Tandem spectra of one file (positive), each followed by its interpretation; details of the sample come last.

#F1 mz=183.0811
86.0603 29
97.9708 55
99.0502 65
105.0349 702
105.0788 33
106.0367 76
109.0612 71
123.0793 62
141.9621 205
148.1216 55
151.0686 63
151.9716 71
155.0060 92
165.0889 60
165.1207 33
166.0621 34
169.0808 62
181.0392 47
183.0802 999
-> Tentative composition C13H11O+. Elutes at 5.2 min.

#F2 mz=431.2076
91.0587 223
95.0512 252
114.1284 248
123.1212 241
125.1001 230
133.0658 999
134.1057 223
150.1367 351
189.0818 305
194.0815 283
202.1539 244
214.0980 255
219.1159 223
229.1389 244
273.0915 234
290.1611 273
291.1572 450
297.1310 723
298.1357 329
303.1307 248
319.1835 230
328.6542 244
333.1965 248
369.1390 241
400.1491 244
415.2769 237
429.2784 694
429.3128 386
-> Tentative composition C24H31O7+. This scan alone may not settle the call. Much of the strong signal is not assigned to this ion. Elutes at 5.2 min.

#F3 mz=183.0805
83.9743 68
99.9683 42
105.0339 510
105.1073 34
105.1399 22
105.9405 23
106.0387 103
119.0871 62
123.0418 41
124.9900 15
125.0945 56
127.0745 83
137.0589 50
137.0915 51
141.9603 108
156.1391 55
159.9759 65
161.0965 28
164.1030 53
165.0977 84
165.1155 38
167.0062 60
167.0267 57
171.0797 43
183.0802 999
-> Tentatively Benzophenone, O=C(c1ccccc1)c1ccccc1 or a related isomer (C13H10O, [M+H]+). Elutes at 5.2 min.

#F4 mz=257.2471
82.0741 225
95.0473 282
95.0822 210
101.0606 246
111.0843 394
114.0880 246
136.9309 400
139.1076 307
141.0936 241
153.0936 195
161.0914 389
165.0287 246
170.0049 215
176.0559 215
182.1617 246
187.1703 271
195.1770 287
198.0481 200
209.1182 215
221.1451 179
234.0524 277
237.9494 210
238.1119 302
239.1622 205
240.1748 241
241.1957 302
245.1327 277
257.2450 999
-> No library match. No formula scored well. Small ions: 101.0606 C5H9O2+. Elutes at 5.2 min.

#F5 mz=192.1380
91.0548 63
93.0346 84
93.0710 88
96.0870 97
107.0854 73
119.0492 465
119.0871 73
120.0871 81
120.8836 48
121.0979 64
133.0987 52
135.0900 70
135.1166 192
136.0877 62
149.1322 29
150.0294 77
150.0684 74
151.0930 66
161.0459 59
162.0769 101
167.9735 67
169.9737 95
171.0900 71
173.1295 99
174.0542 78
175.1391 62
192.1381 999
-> Tentative composition C12H18NO+. Elutes at 5.2 min.

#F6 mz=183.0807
83.0513 47
97.0657 50
104.0643 22
105.0344 852 C7H5O+
105.0991 42
106.0377 160
107.8747 38
119.0155 51
127.0296 44
128.9865 40
134.9929 35
135.0576 44
140.0463 62
141.9556 38
143.1103 46
151.9740 41
153.0542 19
162.0085 49
164.0697 38
165.0947 44
183.0815 999 C13H11O+ precursor
-> Tentatively Benzophenone, O=C(c1ccccc1)c1ccccc1 or a related isomer (C13H10O, [M+H]+). Class: Benzene and substituted derivatives. (p = 0.61). Elutes at 5.2 min.
Structure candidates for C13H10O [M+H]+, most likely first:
- Benzophenone, O=C(c1ccccc1)c1ccccc1: 0.44
- 2-cyclopenta-2,4-dien-1-ylidene-1-phenylethanone, O=C(C=C1C=CC=C1)c1ccccc1: 0.03
- none of these: 0.53

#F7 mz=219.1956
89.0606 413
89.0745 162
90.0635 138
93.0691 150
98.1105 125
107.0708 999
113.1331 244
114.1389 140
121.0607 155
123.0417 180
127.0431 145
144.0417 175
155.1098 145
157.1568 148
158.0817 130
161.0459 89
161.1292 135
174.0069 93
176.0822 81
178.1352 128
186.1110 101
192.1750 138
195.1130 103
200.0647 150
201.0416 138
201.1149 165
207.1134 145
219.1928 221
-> Likely formula C12H26O3 ([M+H]+, ion C12H27O3+). Much of the strong signal is not assigned to this ion. Elutes at 5.2 min.

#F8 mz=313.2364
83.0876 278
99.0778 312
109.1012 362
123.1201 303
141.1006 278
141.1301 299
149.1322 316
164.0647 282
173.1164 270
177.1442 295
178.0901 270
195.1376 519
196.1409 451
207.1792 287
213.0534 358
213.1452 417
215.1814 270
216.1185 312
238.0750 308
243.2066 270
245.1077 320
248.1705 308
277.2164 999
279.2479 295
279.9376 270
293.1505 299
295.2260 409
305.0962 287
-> Tentative composition C18H33O4+. Much of the strong signal is not assigned to this ion. Elutes at 5.3 min.

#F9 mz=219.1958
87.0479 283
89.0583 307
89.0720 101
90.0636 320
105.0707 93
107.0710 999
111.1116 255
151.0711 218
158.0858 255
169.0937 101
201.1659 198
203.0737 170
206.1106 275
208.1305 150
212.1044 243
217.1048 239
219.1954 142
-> Tentative composition C12H27O3+. Much of the strong signal is not assigned to this ion. Elutes at 5.3 min.

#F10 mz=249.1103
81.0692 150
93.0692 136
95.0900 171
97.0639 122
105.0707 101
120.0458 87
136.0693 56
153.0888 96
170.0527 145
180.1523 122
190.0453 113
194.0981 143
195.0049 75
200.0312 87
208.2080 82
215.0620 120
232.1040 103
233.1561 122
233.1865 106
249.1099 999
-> Tentative composition C12H18NaO4+. This scan alone may not settle the call. Elutes at 5.3 min.

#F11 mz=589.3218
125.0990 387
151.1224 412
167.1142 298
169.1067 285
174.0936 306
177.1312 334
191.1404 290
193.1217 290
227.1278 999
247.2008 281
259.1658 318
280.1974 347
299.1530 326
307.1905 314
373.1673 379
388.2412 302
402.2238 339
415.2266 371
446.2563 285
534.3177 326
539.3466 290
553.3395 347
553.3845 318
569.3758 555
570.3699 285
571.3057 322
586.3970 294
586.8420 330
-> The ion is C29H49O12+. This scan alone may not settle the call. Much of the strong signal is not assigned to this ion. Elutes at 5.3 min.

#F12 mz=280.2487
89.0605 94
93.0692 24
107.0710 31
109.0986 22
113.1390 26
121.1024 33
133.0878 89
134.0906 25
147.1159 36
149.0209 22
151.0976 263
157.1590 40
158.1629 40
175.1655 22
181.1265 28
183.0753 22
187.1160 25
201.1841 46 C12H25O2+
219.0071 28
219.2043 29
257.2086 28
261.1581 22
261.2576 29
263.1649 26
263.2220 999 C14H31O4+
264.2269 190
265.2274 35
278.2640 22
-> Tentative composition C14H34NO4+. This ion alone may not settle the call. (p = 0.63). Elutes at 5.3 min.

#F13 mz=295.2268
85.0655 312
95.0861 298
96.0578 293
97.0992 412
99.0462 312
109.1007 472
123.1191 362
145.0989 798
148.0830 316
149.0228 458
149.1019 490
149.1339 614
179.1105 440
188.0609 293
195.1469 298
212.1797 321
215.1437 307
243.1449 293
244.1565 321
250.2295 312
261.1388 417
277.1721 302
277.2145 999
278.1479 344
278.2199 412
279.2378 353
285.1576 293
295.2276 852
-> The ion is C18H31O3+. Much of the strong signal is not assigned to this ion. Elutes at 5.3 min.

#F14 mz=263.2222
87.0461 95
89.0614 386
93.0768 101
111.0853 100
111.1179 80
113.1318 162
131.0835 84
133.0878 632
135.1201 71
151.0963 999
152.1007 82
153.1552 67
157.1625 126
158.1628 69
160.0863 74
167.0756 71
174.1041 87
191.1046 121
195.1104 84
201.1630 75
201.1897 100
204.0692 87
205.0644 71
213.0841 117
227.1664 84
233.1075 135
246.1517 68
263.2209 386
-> Likely formula C14H30O4 ([M+H]+, ion C14H31O4+). Much of the strong signal is not assigned to this ion. Elutes at 5.3 min.

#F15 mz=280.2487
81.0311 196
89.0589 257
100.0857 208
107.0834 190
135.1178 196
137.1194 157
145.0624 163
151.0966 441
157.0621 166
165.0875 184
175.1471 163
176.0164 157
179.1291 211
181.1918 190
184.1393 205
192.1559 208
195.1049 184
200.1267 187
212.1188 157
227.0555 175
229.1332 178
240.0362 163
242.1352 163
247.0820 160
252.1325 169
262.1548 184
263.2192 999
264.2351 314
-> Tentative composition C14H34NO4+. Much of the strong signal is not assigned to this ion. Elutes at 5.4 min.

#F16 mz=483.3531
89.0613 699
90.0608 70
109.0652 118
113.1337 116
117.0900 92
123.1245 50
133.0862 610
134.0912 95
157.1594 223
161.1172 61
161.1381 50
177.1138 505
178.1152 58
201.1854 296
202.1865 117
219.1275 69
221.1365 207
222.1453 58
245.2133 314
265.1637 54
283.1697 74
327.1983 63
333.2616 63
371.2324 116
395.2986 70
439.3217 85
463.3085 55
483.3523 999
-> Tentative composition C24H51O9+. This scan alone may not settle the call. Elutes at 5.5 min.

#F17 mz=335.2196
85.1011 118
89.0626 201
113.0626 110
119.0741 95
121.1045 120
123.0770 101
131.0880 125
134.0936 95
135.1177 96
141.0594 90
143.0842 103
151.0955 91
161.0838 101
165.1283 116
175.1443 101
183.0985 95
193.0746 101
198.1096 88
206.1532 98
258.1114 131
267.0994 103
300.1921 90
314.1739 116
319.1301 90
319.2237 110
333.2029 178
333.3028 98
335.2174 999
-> Tentative composition C18H32NaO4+. This scan alone may not settle the call. Elutes at 5.6 min.

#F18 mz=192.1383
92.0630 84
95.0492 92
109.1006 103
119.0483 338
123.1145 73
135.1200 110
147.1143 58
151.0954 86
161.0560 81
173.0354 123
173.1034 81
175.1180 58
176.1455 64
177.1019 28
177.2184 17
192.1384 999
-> The ion is C12H18NO+. Elutes at 5.6 min.

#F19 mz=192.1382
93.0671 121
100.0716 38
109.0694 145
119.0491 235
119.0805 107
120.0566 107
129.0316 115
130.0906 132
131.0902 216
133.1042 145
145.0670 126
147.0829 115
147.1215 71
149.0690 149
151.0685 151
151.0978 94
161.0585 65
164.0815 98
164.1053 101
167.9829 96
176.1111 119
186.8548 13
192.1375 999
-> The ion is C12H18NO+. Elutes at 5.6 min.

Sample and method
Source: Homo sapiens
Mass spectrometer: maXis
Preparation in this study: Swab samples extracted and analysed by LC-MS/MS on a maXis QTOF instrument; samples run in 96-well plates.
Material: skin of right hand
Data set: Amazon skin and environmental samples
Keywords: Amazon, skin, environment
